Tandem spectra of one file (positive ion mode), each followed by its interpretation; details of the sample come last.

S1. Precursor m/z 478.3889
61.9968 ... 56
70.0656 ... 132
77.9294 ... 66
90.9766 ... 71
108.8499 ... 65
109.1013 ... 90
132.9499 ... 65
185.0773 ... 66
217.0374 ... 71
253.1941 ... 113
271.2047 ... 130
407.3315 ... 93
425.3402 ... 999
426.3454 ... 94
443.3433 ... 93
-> Ion formula C29H52NO4+; adduct and structure open. Retention time: 7.4 min.

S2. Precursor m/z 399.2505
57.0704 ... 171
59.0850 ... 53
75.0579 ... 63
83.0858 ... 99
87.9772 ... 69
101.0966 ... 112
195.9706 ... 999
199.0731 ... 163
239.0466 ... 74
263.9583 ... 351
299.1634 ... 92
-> Ion formula C18H40O7P+; adduct and structure open. Much of the strong signal is not assigned to this ion. Retention time: 10.5 min.

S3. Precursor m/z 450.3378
63.9386 ... 35
75.0267 ... 999 C3H7S+
92.0530 ... 411 C3H10NS+
133.1011 ... 43 C10H13+
190.2449 ... 39
322.2169 ... 46
397.3098 ... 54
418.7300 ... 44
-> Tentative composition C27H48NO2S+. This scan alone may not settle the call. Retention time: 6.7 min.
Ranked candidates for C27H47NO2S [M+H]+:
- CSCCNC(=O)CCC(C)C1CCC2C3CCC4CC(O)CCC4(C)C3CCC12C (in silico) (13%)
- something else (87%)

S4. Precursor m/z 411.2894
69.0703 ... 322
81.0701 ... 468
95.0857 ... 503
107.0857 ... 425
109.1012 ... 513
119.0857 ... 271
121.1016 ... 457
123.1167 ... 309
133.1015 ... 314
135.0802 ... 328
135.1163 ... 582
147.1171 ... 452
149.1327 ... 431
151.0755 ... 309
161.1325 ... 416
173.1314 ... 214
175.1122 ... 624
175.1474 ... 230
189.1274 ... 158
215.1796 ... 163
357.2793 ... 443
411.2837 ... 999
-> By mass alone: 161.1325 C12H17+, 149.1327 C11H17+, 147.1171 C11H15+, 135.0802 C9H11O+, 133.1015 C10H13+, 123.1167 C9H15+, 121.1016 C9H13+, 119.0857 C9H11+, 109.1012 C8H13+, 107.0857 C8H11+, 95.0857 C7H11+, 81.0701 C6H9+, 69.0703 C5H9+. Retention time: 5.7 min.

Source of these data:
Organism: Rattus norvegicus
Mass spectrometer: Q Exactive
Preparation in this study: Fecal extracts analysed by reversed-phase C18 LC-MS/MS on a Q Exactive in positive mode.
Run details: treatment: control diet; material: feces; setting: chronic disruption of rhythms
Title: ONR Primary - Rat - fecal
